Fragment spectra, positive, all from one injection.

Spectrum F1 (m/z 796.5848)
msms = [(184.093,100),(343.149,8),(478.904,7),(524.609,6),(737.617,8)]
Tentative composition C45H83NO8P+. Observed at 639 s.

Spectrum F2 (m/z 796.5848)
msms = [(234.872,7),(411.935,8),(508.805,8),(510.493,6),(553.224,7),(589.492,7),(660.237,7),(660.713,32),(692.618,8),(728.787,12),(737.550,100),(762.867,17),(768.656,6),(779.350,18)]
Tentative composition C45H83NO8P+. Observed at 639 s.

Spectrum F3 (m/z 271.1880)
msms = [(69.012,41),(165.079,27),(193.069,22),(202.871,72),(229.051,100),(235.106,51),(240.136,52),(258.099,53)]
Ion formula C13H28NaO4+; adduct and structure open. This ion alone may not settle the call. Observed at 641 s.

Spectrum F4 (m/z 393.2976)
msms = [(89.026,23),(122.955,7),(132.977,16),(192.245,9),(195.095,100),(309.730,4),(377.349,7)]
Ion formula C22H42NaO4+; adduct and structure open. This ion alone may not settle the call. Much of the strong signal is not assigned to this ion. Observed at 642 s.

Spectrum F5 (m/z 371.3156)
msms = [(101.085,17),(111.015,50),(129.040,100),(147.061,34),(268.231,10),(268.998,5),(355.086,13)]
Ion formula C22H43O4+; adduct and structure open. A better scan would help confirm this. Much of the strong signal is not assigned to this ion. Observed at 644 s.

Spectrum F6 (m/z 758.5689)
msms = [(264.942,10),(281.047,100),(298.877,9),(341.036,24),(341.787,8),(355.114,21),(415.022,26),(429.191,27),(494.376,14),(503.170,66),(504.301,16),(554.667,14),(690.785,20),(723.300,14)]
Tentative composition C42H81NO8P+. Observed at 644 s.

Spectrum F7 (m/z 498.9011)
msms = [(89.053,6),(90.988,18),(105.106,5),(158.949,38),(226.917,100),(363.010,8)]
Likely inorganic or metal-containing ion. A better scan would help confirm this. Observed at 646 s.

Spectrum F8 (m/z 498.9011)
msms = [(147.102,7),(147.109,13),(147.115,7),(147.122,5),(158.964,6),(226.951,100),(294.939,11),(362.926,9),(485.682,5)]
Likely inorganic or metal-containing ion. Observed at 646 s.

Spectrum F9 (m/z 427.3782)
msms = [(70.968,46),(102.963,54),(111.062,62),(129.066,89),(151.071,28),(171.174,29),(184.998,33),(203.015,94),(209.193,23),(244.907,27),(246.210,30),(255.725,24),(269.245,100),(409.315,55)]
Tentative composition C26H51O4+. A better scan would help confirm this. Observed at 647 s.

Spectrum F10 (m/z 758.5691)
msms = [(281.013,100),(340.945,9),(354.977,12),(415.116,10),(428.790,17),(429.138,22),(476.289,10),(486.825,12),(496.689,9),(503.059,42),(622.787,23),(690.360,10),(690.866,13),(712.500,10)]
Tentative composition C42H81NO8P+. Much of the strong signal is not assigned to this ion. Observed at 648 s.

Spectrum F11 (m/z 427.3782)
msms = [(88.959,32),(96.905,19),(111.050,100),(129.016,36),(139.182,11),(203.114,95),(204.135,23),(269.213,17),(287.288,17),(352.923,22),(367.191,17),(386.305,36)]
Tentative composition C26H51O4+. A better scan would help confirm this. Observed at 650 s.

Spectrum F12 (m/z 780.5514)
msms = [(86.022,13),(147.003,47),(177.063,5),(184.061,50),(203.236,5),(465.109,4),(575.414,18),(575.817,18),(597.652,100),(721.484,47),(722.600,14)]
Tentative composition C44H79NO8P+. A better scan would help confirm this. Observed at 651 s.

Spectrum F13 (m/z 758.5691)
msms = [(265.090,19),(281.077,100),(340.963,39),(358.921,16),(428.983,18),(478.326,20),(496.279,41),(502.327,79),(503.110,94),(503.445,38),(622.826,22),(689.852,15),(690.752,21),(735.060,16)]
Fragments: 503.445 C33H59O3+, 502.327 C26H49NO6P+, 281.077 C10H18O7P+. Tentative composition C42H81NO8P+. Much of the strong signal is not assigned to this ion. Observed at 652 s.

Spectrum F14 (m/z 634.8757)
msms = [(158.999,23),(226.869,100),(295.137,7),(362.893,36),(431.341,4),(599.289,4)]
Likely inorganic or metal-containing ion. A better scan would help confirm this. Observed at 653 s.

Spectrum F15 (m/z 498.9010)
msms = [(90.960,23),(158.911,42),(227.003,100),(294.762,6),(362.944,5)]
Likely inorganic or metal-containing ion. A better scan would help confirm this. Observed at 653 s.

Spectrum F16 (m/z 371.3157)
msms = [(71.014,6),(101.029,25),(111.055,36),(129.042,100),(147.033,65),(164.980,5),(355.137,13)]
Ion formula C22H43O4+; adduct and structure open. A better scan would help confirm this. Much of the strong signal is not assigned to this ion. Observed at 655 s.

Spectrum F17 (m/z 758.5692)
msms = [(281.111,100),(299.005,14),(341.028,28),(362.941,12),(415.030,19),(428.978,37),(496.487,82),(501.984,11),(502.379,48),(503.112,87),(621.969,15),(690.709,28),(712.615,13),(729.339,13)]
Tentative composition C42H81NO8P+. Observed at 655 s.

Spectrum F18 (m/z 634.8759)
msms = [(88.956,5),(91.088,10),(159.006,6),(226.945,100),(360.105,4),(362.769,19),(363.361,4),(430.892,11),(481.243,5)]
Likely inorganic or metal-containing ion. Observed at 656 s.

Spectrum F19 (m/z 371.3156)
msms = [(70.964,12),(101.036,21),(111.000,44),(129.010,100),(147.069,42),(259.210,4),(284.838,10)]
Ion formula C22H43O4+; adduct and structure open. A better scan would help confirm this. Much of the strong signal is not assigned to this ion. Observed at 658 s.

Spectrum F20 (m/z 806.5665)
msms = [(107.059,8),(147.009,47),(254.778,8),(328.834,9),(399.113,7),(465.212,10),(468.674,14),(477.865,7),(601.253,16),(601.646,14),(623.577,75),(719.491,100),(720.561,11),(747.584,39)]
Tentative composition C44H82NNaO8P+. This ion alone may not settle the call. Observed at 658 s.

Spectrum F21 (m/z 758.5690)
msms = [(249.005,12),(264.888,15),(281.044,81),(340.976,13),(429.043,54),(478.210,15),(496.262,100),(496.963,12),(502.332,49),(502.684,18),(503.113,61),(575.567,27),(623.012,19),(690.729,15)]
Tentative composition C42H81NO8P+. Much of the strong signal is not assigned to this ion. Observed at 659 s.

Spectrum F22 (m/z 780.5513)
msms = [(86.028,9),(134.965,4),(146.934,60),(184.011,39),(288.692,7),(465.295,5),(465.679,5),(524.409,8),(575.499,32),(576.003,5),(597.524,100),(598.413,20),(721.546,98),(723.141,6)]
Ion formula C42H80NNaO8P+; adduct and structure open. A better scan would help confirm this. Observed at 660 s.

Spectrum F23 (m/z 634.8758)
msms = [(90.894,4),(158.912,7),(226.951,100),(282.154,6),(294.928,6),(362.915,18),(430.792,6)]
Likely inorganic or metal-containing ion. Observed at 661 s.

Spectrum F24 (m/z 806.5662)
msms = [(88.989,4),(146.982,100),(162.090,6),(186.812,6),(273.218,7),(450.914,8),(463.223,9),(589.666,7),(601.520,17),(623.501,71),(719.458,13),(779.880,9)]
Main product ions: 601.520 C39H69O4+, 273.218 C17H30NaO+, 162.090 C10H12NO+, 146.982 C2H5NaO4P+. A weak lead: PC 36:3, C44H82NO8P, [M+Na]+. Observed at 662 s.

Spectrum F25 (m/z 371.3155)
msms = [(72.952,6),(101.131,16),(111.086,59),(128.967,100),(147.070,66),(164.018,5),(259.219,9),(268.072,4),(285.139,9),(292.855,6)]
Ion formula C22H43O4+; adduct and structure open. A better scan would help confirm this. Much of the strong signal is not assigned to this ion. Observed at 662 s.

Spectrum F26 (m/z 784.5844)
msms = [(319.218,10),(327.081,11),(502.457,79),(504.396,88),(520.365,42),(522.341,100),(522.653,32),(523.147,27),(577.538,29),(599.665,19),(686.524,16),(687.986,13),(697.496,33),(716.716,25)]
Tentative composition C44H83NO8P+. Observed at 662 s.

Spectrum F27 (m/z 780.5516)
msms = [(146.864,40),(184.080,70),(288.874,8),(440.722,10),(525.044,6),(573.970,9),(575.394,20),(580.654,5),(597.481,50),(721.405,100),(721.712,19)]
Ion formula C42H80NNaO8P+; adduct and structure open. A better scan would help confirm this. Observed at 663 s.

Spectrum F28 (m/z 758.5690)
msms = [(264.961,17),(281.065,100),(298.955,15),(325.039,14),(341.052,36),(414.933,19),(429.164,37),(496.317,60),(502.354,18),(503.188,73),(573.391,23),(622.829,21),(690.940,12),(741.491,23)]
Tentative composition C42H81NO8P+. Observed at 663 s.

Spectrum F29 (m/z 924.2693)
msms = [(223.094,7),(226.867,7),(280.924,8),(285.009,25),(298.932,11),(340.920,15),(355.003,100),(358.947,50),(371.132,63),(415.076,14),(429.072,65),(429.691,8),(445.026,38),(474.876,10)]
Likely siloxane background ion. A better scan would help confirm this. Observed at 665 s.

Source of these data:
Sample origin: Komagataella phaffii
Mass spectrometer: Orbitrap ID-X
Run details: method: reverse phase, positive mode, MSn (MS3) on Orbitrap ID-X; material: yeast cells
Data set: Komagataella phaffii lipids RP IDX
